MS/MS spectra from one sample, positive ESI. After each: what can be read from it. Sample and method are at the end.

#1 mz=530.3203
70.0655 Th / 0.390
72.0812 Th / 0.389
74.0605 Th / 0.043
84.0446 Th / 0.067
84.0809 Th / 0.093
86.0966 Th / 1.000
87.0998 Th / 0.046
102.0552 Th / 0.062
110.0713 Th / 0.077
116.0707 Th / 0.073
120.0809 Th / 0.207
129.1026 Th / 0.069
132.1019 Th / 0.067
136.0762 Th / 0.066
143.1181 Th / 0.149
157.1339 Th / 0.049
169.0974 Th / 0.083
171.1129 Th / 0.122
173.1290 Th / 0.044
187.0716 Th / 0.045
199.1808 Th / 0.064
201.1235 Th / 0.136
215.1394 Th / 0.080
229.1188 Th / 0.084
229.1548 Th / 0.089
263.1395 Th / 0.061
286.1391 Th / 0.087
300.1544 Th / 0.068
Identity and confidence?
Fragments with one fitting formula: 136.0762 C8H10NO+, 116.0707 C5H10NO2+, 102.0552 C4H8NO2+, 86.0966 C5H12N+, 84.0809 C5H10N+, 84.0446 C4H6NO+, 72.0812 C4H10N+, 70.0655 C4H8N+. Often a marker: 86.0966 (leucine or isoleucine immonium), 70.0655 (proline immonium); isomers are possible. It comes off at 157 s.

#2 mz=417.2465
70.0655 Th / 0.198 (C4H8N+)
72.0811 Th / 0.691 (C4H10N+)
84.0810 Th / 0.048 (C5H10N+)
86.0966 Th / 1.000 (C5H12N+)
87.0998 Th / 0.084
110.0714 Th / 0.088 (C5H8N3+)
116.0707 Th / 0.033
120.0809 Th / 0.082
127.0867 Th / 0.378 (C6H11N2O+)
130.0652 Th / 0.049 (C9H8N+)
132.0810 Th / 0.090 (C9H10N+)
132.1022 Th / 0.050 (C6H14NO2+)
141.1024 Th / 0.077 (C7H13N2O+)
144.0809 Th / 0.038
146.0602 Th / 0.047 (C9H8NO+)
159.0919 Th / 0.235 (C10H11N2+)
185.1650 Th / 0.502 (C10H21N2O+)
186.1689 Th / 0.047
187.0868 Th / 0.161 (C11H11N2O+)
188.0708 Th / 0.485 (C11H10NO2+)
189.0740 Th / 0.051
205.0974 Th / 0.333 (C11H13N2O2+)
206.1011 Th / 0.035
213.1597 Th / 0.197 (C11H21N2O2+)
258.1602 Th / 0.116 (C15H20N3O+)
286.1550 Th / 0.131 (C16H20N3O2+)
301.1530 Th / 0.059
318.1812 Th / 0.101 (C17H24N3O3+)
Annotation?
[M+H]+ of C22H32N4O4; a weak lead is CC(C)CC(NC(=O)C(N)C(C)C)C(=O)NC(Cc1c[nH]c2ccccc12)C(=O)O or something close to it. Likely class: Polypeptides. It comes off at 165 s.
Ranked candidates for C22H32N4O4 [M+H]+: 0.14 CC(C)CC(NC(=O)C(N)C(C)C)C(=O)NC(Cc1c[nH]c2ccccc12)C(=O)O | 0.05 CCC(C)C(NC(=O)C(N)C(C)C)C(=O)NC(Cc1c[nH]c2ccccc12)C(=O)O | 0.81 other

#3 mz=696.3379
56.0500 Th / 0.050 (C3H6N+)
70.0655 Th / 1.000 (C4H8N+)
72.0811 Th / 0.381 (C4H10N+)
74.0604 Th / 0.082 (C3H8NO+)
84.0444 Th / 0.108 (C4H6NO+)
84.0810 Th / 0.136 (C5H10N+)
86.0966 Th / 0.750 (C5H12N+)
101.0711 Th / 0.053 (C4H9N2O+)
102.0550 Th / 0.060 (C4H8NO2+)
104.0530 Th / 0.047
110.0711 Th / 0.114 (C5H8N3+)
116.0705 Th / 0.098 (C5H10NO2+)
120.0808 Th / 0.273
129.1023 Th / 0.098
130.0656 Th / 0.053 (C9H8N+)
132.1020 Th / 0.050 (C6H14NO2+)
136.0757 Th / 0.242 (C8H10NO+)
159.0918 Th / 0.099 (C10H11N2+)
170.0567 Th / 0.078 (C6H8N3O3+)
187.1073 Th / 0.129 (C8H15N2O3+)
201.1240 Th / 0.054 (C9H17N2O3+)
215.1394 Th / 0.051 (C10H19N2O3+)
250.1188 Th / 0.099 (C12H16N3O3+)
261.0880 Th / 0.107
263.1388 Th / 0.279 (C14H19N2O3+)
264.1430 Th / 0.048
278.1135 Th / 0.277 (C13H16N3O4+)
335.1345 Th / 0.232
What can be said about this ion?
Tentative composition C34H46N7O9+. It comes off at 166 s.
Ranked candidates for C34H45N7O9 [M+H]+: 0.12 CC(C)C(NC(=O)CNC(=O)C(Cc1ccc(O)cc1)NC(=O)C(N)CC(N)=O)C(=O)N1CCCC1C(=O)NC(Cc1ccccc1)C(=O)O (in silico) | 0.88 other

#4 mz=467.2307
70.0655 Th / 0.273 (C4H8N+)
72.0811 Th / 0.136 (C4H10N+)
84.0810 Th / 0.064 (C5H10N+)
86.0966 Th / 1.000 (C5H12N+)
87.0998 Th / 0.061
104.0529 Th / 0.064 (C4H10NS+)
110.0713 Th / 0.058 (C5H8N3+)
116.0705 Th / 0.048 (C5H10NO2+)
120.0809 Th / 0.820
121.0844 Th / 0.073
136.0758 Th / 0.042 (C8H10NO+)
148.1122 Th / 0.204 (C10H14N+)
150.0585 Th / 0.114 (C5H12NO2S+)
156.0769 Th / 0.053 (C6H10N3O2+)
177.1021 Th / 0.038
192.1017 Th / 0.059 (C11H14NO2+)
205.0973 Th / 0.066 (C11H13N2O2+)
207.0800 Th / 0.104
215.1395 Th / 0.044 (C10H19N2O3+)
233.1650 Th / 0.405 (C14H21N2O+)
234.1682 Th / 0.064
261.1241 Th / 0.043 (C14H17N2O3+)
261.1598 Th / 0.167 (C15H21N2O2+)
279.1347 Th / 0.040 (C14H19N2O4+)
297.1453 Th / 0.162 (C14H21N2O5+)
318.1808 Th / 0.036
354.1487 Th / 0.051 (C16H24N3O4S+)
354.2002 Th / 0.037
Identity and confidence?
Likely formula C22H34N4O5S ([M+H]+, ion C22H35N4O5S+). It comes off at 164 s.

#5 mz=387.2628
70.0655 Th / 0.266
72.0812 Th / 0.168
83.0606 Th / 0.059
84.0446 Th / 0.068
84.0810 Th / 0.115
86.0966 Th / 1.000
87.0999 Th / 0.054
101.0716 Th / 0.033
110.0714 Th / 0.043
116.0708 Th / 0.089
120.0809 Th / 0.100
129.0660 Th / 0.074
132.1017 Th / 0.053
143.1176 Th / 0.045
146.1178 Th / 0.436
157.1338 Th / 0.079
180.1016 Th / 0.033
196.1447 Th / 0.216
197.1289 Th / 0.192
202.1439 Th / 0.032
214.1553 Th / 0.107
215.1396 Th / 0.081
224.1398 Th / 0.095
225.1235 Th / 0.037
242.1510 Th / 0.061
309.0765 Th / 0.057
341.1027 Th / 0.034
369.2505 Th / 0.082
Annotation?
Fragments with one fitting formula: 129.0660 C5H9N2O2+, 116.0708 C5H10NO2+, 86.0966 C5H12N+, 84.0810 C5H10N+, 84.0446 C4H6NO+, 83.0606 C4H7N2+, 72.0812 C4H10N+, 70.0655 C4H8N+. Often a marker: 86.0966 (leucine or isoleucine immonium), 70.0655 (proline immonium); isomers are possible. Tentative formulas, best first: C23H35N2O3+ 0.50. It comes off at 163 s.

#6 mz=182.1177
69.0703 Th / 0.269 (C5H9+)
72.0447 Th / 0.051 (C3H6NO+)
72.9375 Th / 0.055
81.0699 Th / 0.030
84.0446 Th / 0.129 (C4H6NO+)
95.0856 Th / 0.041 (C7H11+)
96.0809 Th / 0.065 (C6H10N+)
98.0601 Th / 0.119 (C5H8NO+)
98.9842 Th / 0.074
108.0444 Th / 0.061 (C6H6NO+)
113.9638 Th / 0.512
114.0551 Th / 1.000 (C5H8NO2+)
115.0585 Th / 0.057
122.0601 Th / 0.056 (C7H8NO+)
122.0965 Th / 0.052 (C8H12N+)
123.0806 Th / 0.057 (C8H11O+)
126.0551 Th / 0.816 (C6H8NO2+)
127.0585 Th / 0.055
131.9743 Th / 0.200
136.0759 Th / 0.042 (C8H10NO+)
139.0631 Th / 0.030
140.0707 Th / 0.240 (C7H10NO2+)
140.1071 Th / 0.099 (C8H14NO+)
141.9589 Th / 0.139
159.9694 Th / 0.129
164.0711 Th / 0.037
164.1074 Th / 0.048 (C10H14NO+)
182.1178 Th / 0.786 (C10H16NO2+ (precursor))
Identity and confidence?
Likely formula C10H15NO2 ([M+H]+, ion C10H16NO2+). It comes off at 167 s.

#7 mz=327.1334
70.0628 Th / 0.035
70.0671 Th / 0.105
72.0827 Th / 0.065
84.0827 Th / 0.528
86.0925 Th / 0.034
86.0983 Th / 0.162
89.0616 Th / 0.050
120.0827 Th / 0.064
133.0881 Th / 0.031
134.0984 Th / 0.077
136.0759 Th / 0.038
148.0396 Th / 0.078 (C8H6NO2+)
182.0815 Th / 0.046 (C9H12NO3+)
198.0557 Th / 0.075 (C12H8NO2+)
212.0713 Th / 0.144 (C13H10NO2+)
214.0515 Th / 0.049
236.1074 Th / 0.205 (C16H14NO+)
237.1102 Th / 0.049
238.0859 Th / 0.033
252.1022 Th / 0.198 (C16H14NO2+)
253.1052 Th / 0.038
263.1178 Th / 0.146 (C17H15N2O+)
264.1017 Th / 1.000 (C17H14NO2+)
265.1058 Th / 0.204
281.1284 Th / 0.945 (C17H17N2O2+)
282.1329 Th / 0.164
291.1958 Th / 0.044
327.1326 Th / 0.344 (C18H19N2O4+ (precursor))
Which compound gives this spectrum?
Likely formula C18H18N2O4 ([M+H]+, ion C18H19N2O4+). It comes off at 159 s.
Ranked candidates for C18H18N2O4 [M+H]+: 0.18 NC(CCCCN1C(=O)c2cccc3cccc(c23)C1=O)C(=O)O (in silico) | 0.82 other

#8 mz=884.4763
70.0656 Th / 1.000 (C4H8N+)
71.0689 Th / 0.048
72.0812 Th / 0.175 (C4H10N+)
84.0446 Th / 0.076 (C4H6NO+)
84.0809 Th / 0.061 (C5H10N+)
86.0967 Th / 0.915 (C5H12N+)
87.0554 Th / 0.059 (C3H7N2O+)
102.0552 Th / 0.071 (C4H8NO2+)
120.0810 Th / 0.078
132.1022 Th / 0.126 (C6H14NO2+)
136.0762 Th / 0.064 (C8H10NO+)
141.0659 Th / 0.085 (C6H9N2O2+)
158.0927 Th / 0.329 (C6H12N3O2+)
159.0922 Th / 0.048 (C10H11N2+)
183.1130 Th / 0.079 (C9H15N2O2+)
186.0876 Th / 0.274 (C7H12N3O3+)
199.1078 Th / 0.387 (C9H15N2O3+)
201.1238 Th / 0.122 (C9H17N2O3+)
227.1031 Th / 0.575
240.1345 Th / 0.134 (C11H18N3O3+)
259.0930 Th / 0.057
281.1604 Th / 0.055
282.1448 Th / 0.055 (C13H20N3O4+)
299.1711 Th / 0.213
356.1458 Th / 0.479
357.1487 Th / 0.070
455.2147 Th / 0.141
586.3092 Th / 0.158
Annotation?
Likely formula C39H65N9O14 ([M+H]+, ion C39H66N9O14+). Likely class: Carboxylic acids and derivatives. It comes off at 162 s.

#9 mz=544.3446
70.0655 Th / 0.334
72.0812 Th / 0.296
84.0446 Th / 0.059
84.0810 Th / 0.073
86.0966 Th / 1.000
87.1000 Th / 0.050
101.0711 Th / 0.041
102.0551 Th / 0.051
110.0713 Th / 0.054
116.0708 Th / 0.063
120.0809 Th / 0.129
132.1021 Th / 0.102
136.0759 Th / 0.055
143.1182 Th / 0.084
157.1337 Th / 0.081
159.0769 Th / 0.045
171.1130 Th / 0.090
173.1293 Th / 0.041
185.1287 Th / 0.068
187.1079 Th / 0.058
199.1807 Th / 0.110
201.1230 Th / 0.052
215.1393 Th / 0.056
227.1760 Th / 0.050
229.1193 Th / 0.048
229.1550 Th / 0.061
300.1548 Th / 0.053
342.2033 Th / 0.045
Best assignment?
Fragments with one fitting formula: 116.0708 C5H10NO2+, 102.0551 C4H8NO2+, 86.0966 C5H12N+, 84.0810 C5H10N+, 84.0446 C4H6NO+, 72.0812 C4H10N+, 70.0655 C4H8N+. Often a marker: 86.0966 (leucine or isoleucine immonium), 70.0655 (proline immonium); isomers are possible. It comes off at 157 s.

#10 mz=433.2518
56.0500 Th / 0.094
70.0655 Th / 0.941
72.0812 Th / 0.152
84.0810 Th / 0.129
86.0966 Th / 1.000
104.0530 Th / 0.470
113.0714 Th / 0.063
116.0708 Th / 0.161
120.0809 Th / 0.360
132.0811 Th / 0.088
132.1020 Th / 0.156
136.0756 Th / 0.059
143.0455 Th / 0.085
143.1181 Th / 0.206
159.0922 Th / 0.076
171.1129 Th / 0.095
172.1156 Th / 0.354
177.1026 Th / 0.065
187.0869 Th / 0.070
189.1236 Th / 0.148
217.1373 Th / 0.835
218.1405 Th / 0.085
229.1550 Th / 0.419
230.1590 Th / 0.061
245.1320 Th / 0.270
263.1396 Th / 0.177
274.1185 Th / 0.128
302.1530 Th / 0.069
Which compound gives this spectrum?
Fragments with one fitting formula: 159.0922 C10H11N2+, 132.0811 C9H10N+, 116.0708 C5H10NO2+, 113.0714 C5H9N2O+, 86.0966 C5H12N+, 84.0810 C5H10N+, 72.0812 C4H10N+, 70.0655 C4H8N+, 56.0500 C3H6N+. Often a marker: 86.0966 (leucine or isoleucine immonium), 70.0655 (proline immonium); isomers are possible. Tentative formulas, best first: C24H37N2O3S+ 0.36. It comes off at 163 s.

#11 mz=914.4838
70.0655 Th / 0.260 (C4H8N+)
72.0812 Th / 0.143 (C4H10N+)
86.0966 Th / 1.000 (C5H12N+)
88.0395 Th / 0.161 (C3H6NO2+)
102.0551 Th / 0.052 (C4H8NO2+)
143.1180 Th / 0.105 (C7H15N2O+)
157.1337 Th / 0.046 (C8H17N2O+)
169.0609 Th / 0.085 (C7H9N2O3+)
171.1128 Th / 0.080 (C8H15N2O2+)
185.1287 Th / 0.120 (C9H17N2O2+)
199.1807 Th / 0.142 (C11H23N2O+)
201.0873 Th / 0.058 (C8H13N2O4+)
201.1233 Th / 0.089 (C9H17N2O3+)
211.1807 Th / 0.057 (C12H23N2O+)
217.1186 Th / 0.309
227.1757 Th / 0.105 (C12H23N2O2+)
229.1186 Th / 0.095
284.0876 Th / 0.234 (C11H14N3O6+)
286.1395 Th / 0.125 (C12H20N3O5+)
298.2117 Th / 0.066
302.0979 Th / 0.200
356.1452 Th / 0.047
369.1769 Th / 0.059
370.1608 Th / 0.048
373.1367 Th / 0.051
387.1875 Th / 0.059
415.1830 Th / 0.055
599.3036 Th / 0.046
Best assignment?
Tentative composition C40H68N9O15+. It comes off at 159 s.

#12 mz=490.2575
70.0656 Th / 1.000 (C4H8N+)
72.0812 Th / 0.176 (C4H10N+)
84.0447 Th / 0.049 (C4H6NO+)
84.0811 Th / 0.080 (C5H10N+)
86.0967 Th / 0.837 (C5H12N+)
104.0530 Th / 0.095
116.0708 Th / 0.084 (C5H10NO2+)
120.0810 Th / 0.220
129.1023 Th / 0.046
132.1023 Th / 0.064 (C6H14NO2+)
136.0762 Th / 0.052 (C8H10NO+)
141.1025 Th / 0.060 (C7H13N2O+)
159.0920 Th / 0.155 (C10H11N2+)
164.1073 Th / 0.204 (C10H14NO+)
182.1177 Th / 0.054 (C10H16NO2+)
183.1128 Th / 0.058 (C9H15N2O2+)
200.1278 Th / 0.112 (C10H18NO3+)
200.1410 Th / 0.120
218.1389 Th / 0.069 (C10H20NO4+)
229.1552 Th / 0.128 (C11H21N2O3+)
245.1861 Th / 0.047 (C12H25N2O3+)
263.1392 Th / 0.721 (C14H19N2O3+)
264.1424 Th / 0.115
277.1912 Th / 0.274 (C16H25N2O2+)
278.1945 Th / 0.052
305.1859 Th / 0.119 (C17H25N2O3+)
323.1966 Th / 0.075 (C17H27N2O4+)
436.2805 Th / 0.089
What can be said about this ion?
Tentative composition C25H36N3O7+. This ion alone may not settle the call. It comes off at 162 s.

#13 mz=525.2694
70.0655 Th / 1.000 (C4H8N+)
72.0812 Th / 0.342 (C4H10N+)
74.0605 Th / 0.080 (C3H8NO+)
84.0447 Th / 0.065 (C4H6NO+)
84.0811 Th / 0.102 (C5H10N+)
86.0966 Th / 0.722 (C5H12N+)
102.0551 Th / 0.062 (C4H8NO2+)
110.0715 Th / 0.072 (C5H8N3+)
116.0707 Th / 0.109 (C5H10NO2+)
120.0809 Th / 0.573
121.0844 Th / 0.064
132.1021 Th / 0.075 (C6H14NO2+)
136.0760 Th / 0.130 (C8H10NO+)
159.0919 Th / 0.061 (C10H11N2+)
169.1337 Th / 0.068 (C9H17N2O+)
183.1492 Th / 0.076 (C10H19N2O+)
194.1176 Th / 0.091 (C11H16NO2+)
196.1331 Th / 0.065 (C11H18NO2+)
197.1284 Th / 0.059 (C10H17N2O2+)
201.1233 Th / 0.063 (C9H17N2O3+)
211.1445 Th / 0.079 (C11H19N2O2+)
215.1396 Th / 0.208 (C10H19N2O3+)
217.1185 Th / 0.181 (C9H17N2O4+)
229.1545 Th / 0.098 (C11H21N2O3+)
239.1393 Th / 0.171 (C12H19N2O3+)
263.1396 Th / 0.109
279.1337 Th / 0.073 (C14H19N2O4+)
525.2658 Th / 0.192 (C23H42KN4O7+ (precursor))
Best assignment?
Likely formula C23H42N4O7 ([M+K]+, ion C23H42KN4O7+). This ion alone may not settle the call. It comes off at 157 s.

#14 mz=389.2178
70.0655 Th / 0.314 (C4H8N+)
72.0812 Th / 0.400 (C4H10N+)
84.0811 Th / 0.120 (C5H10N+)
86.0967 Th / 0.869 (C5H12N+)
99.0554 Th / 0.482 (C4H7N2O+)
116.0708 Th / 0.156 (C5H10NO2+)
120.0809 Th / 0.260
130.0653 Th / 0.475 (C9H8N+)
132.0810 Th / 0.386 (C9H10N+)
132.1020 Th / 0.145 (C6H14NO2+)
146.1179 Th / 0.159 (C7H16NO2+)
158.0966 Th / 0.259 (C11H12N+)
159.0919 Th / 1.000 (C10H11N2+)
160.0956 Th / 0.115
170.0604 Th / 0.505 (C11H8NO+)
178.0863 Th / 0.112 (C10H12NO2+)
185.1078 Th / 0.152 (C12H13N2+)
187.0869 Th / 0.701 (C11H11N2O+)
206.0816 Th / 0.159 (C11H12NO3+)
213.1027 Th / 0.213 (C13H13N2O+)
215.1394 Th / 0.106 (C10H19N2O3+)
224.0918 Th / 0.101 (C11H14NO4+)
230.1291 Th / 0.624 (C13H16N3O+)
231.1328 Th / 0.099
241.0974 Th / 0.176 (C14H13N2O2+)
258.1238 Th / 0.605 (C14H16N3O2+)
259.1276 Th / 0.109
371.1606 Th / 0.090
Annotation?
[M+H]+ of C20H28N4O4; a weak lead is CCC(C)C(NC(=O)C(Cc1c[nH]c2ccccc12)NC(=O)C(C)N)C(=O)O or something close to it. It comes off at 161 s.

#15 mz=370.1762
70.0655 Th / 0.201 (C4H8N+)
72.0812 Th / 0.094 (C4H10N+)
84.0445 Th / 0.033
84.0810 Th / 0.082 (C5H10N+)
86.0966 Th / 0.357 (C5H12N+)
87.1001 Th / 0.020
89.0599 Th / 0.029
110.0714 Th / 0.043 (C5H8N3+)
116.0706 Th / 0.061 (C5H10NO2+)
120.0810 Th / 1.000
121.0842 Th / 0.080
132.1018 Th / 0.033
136.0757 Th / 0.025
140.0708 Th / 0.027
166.0866 Th / 0.264 (C9H12NO2+)
167.0901 Th / 0.021
177.1025 Th / 0.833 (C10H13N2O+)
178.1061 Th / 0.092
187.1448 Th / 0.027
205.0975 Th / 0.115 (C11H13N2O2+)
Which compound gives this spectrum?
[M+H]+ of C20H23N3O4; a weak lead is Gly-Phe-Phe, NCC(=O)NC(Cc1ccccc1)C(=O)NC(Cc1ccccc1)C(=O)O or something close to it. Likely class: Carboxylic acids and derivatives. It comes off at 160 s.
Ranked candidates for C20H23N3O4 [M+H]+: 0.66 Gly-Phe-Phe, NCC(=O)NC(Cc1ccccc1)C(=O)NC(Cc1ccccc1)C(=O)O | 0.05 Phe-Gly-Phe, NC(Cc1ccccc1)C(=O)NCC(=O)NC(Cc1ccccc1)C(=O)O | 0.29 other

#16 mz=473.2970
70.0655 Th / 0.467 (C4H8N+)
72.0811 Th / 0.256 (C4H10N+)
84.0810 Th / 0.055 (C5H10N+)
86.0966 Th / 1.000 (C5H12N+)
87.0998 Th / 0.053
110.0714 Th / 0.041 (C5H8N3+)
116.0707 Th / 0.052 (C5H10NO2+)
120.0809 Th / 0.109
129.1023 Th / 0.036
132.1021 Th / 0.065 (C6H14NO2+)
143.1180 Th / 0.038
173.1288 Th / 0.042 (C8H17N2O2+)
183.1134 Th / 0.035
183.1493 Th / 0.063 (C10H19N2O+)
199.1806 Th / 0.151 (C11H23N2O+)
200.1396 Th / 0.094 (C9H18N3O2+)
201.1236 Th / 0.066 (C9H17N2O3+)
211.1443 Th / 0.044 (C11H19N2O2+)
215.1396 Th / 0.055 (C10H19N2O3+)
217.1374 Th / 0.056
227.1757 Th / 0.061 (C12H23N2O2+)
228.1344 Th / 0.097 (C10H18N3O3+)
229.1200 Th / 0.052
229.1551 Th / 0.218 (C11H21N2O3+)
243.1340 Th / 0.049 (C11H19N2O4+)
245.1858 Th / 0.043 (C12H25N2O3+)
247.1289 Th / 0.041 (C10H19N2O5+)
263.1387 Th / 0.043
What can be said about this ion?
Likely formula C22H40N4O7 ([M+H]+, ion C22H41N4O7+). It comes off at 159 s.

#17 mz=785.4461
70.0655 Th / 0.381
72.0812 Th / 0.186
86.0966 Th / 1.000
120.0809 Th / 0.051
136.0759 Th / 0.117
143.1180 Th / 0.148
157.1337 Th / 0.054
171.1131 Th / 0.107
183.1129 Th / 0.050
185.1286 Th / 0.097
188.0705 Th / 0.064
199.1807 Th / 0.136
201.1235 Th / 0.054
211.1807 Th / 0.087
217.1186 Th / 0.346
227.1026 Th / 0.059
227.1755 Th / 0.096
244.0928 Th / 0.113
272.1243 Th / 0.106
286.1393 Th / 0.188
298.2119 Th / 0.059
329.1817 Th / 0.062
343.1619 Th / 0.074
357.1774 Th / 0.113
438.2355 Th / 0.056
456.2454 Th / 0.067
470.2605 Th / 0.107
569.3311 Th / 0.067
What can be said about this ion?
Fragments with one fitting formula: 86.0966 C5H12N+, 72.0812 C4H10N+, 70.0655 C4H8N+. Often a marker: 86.0966 (leucine or isoleucine immonium), 70.0655 (proline immonium); isomers are possible. It comes off at 158 s.

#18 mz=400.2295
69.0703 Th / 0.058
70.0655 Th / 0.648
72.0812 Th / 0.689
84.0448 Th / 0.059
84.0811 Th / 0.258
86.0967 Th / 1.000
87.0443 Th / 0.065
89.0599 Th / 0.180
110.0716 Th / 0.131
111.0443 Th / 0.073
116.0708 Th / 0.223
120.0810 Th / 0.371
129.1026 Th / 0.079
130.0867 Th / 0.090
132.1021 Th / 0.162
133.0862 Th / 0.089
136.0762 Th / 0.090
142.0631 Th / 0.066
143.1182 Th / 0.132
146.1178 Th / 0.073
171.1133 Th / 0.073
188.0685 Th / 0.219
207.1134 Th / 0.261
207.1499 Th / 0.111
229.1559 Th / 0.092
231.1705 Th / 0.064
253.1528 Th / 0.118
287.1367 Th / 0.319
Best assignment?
Fragments with one fitting formula: 136.0762 C8H10NO+, 133.0862 C6H13O3+, 130.0867 C6H12NO2+, 116.0708 C5H10NO2+, 111.0443 C6H7O2+, 89.0599 C4H9O2+, 87.0443 C4H7O2+, 86.0967 C5H12N+, 84.0811 C5H10N+, 84.0448 C4H6NO+, 72.0812 C4H10N+, 70.0655 C4H8N+, 69.0703 C5H9+. Often a marker: 89.0599 (polyethylene glycol unit), 86.0967 (leucine or isoleucine immonium), 84.0811 (lysine or pipecolate immonium); isomers are possible. It comes off at 160 s.

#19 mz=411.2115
70.0655 Th / 0.536 (C4H8N+)
72.0811 Th / 0.188 (C4H10N+)
84.0446 Th / 0.063 (C4H6NO+)
84.0810 Th / 0.096 (C5H10N+)
86.0966 Th / 0.684 (C5H12N+)
104.0527 Th / 0.051
110.0717 Th / 0.047
116.0705 Th / 0.084 (C5H10NO2+)
120.0809 Th / 1.000
132.1021 Th / 0.062 (C6H14NO2+)
164.1073 Th / 0.216 (C10H14NO+)
166.0866 Th / 0.069 (C9H12NO2+)
166.1229 Th / 0.093 (C10H16NO+)
169.0972 Th / 0.050 (C8H13N2O2+)
169.1338 Th / 0.077 (C9H17N2O+)
182.1177 Th / 0.053 (C10H16NO2+)
200.1282 Th / 0.225 (C10H18NO3+)
217.1363 Th / 0.087
223.1441 Th / 0.049 (C12H19N2O2+)
244.0965 Th / 0.045
251.1196 Th / 0.047
267.1489 Th / 0.151 (C17H19N2O+)
279.1685 Th / 0.040
295.1438 Th / 0.053 (C18H19N2O2+)
298.1991 Th / 0.053
329.1870 Th / 0.043 (C19H25N2O3+)
357.1813 Th / 0.402 (C20H25N2O4+)
358.1855 Th / 0.094
Identity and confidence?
Tentative composition C20H31N2O7+. This scan alone may not settle the call. It comes off at 165 s.

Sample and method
Organism: Mus musculus
Mass spectrometer: Q Exactive
Sample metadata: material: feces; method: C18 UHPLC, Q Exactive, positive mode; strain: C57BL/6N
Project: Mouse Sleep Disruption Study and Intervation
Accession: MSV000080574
